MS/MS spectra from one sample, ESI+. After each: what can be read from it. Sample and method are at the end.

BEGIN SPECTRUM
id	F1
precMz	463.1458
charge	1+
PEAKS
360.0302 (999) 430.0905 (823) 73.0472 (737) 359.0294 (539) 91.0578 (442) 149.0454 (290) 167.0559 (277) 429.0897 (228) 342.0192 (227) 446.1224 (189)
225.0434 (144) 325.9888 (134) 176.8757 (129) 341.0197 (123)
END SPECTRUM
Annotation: Likely siloxane background ion. (p = 0.95). tR 736 s. CE 35.

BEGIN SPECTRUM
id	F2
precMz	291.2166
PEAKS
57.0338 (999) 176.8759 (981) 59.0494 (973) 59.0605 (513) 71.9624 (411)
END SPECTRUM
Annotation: Best ion formula, uncertain: C15H31O5+. (p = 0.79). tR 735 s. CE 35.
Peak formulas, by exact mass: 57.0338 = C3H5O+; 59.0494 = C3H7O+

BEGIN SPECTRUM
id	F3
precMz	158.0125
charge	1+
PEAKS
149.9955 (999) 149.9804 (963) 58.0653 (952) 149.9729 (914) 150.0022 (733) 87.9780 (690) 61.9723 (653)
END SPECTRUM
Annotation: Likely inorganic or metal-containing ion. This scan alone may not settle the call. (p = 0.78). tR 735 s. CE 35.

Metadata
Species: Vibrio cholerae
MS platform: Thermo Fusion Orbitrap
Study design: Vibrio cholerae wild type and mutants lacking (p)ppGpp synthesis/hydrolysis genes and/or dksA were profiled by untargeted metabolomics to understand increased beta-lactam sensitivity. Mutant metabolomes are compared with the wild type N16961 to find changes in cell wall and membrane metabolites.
Method: hilic pos
Material: bacterial cells
Strain: N16961 background
Sample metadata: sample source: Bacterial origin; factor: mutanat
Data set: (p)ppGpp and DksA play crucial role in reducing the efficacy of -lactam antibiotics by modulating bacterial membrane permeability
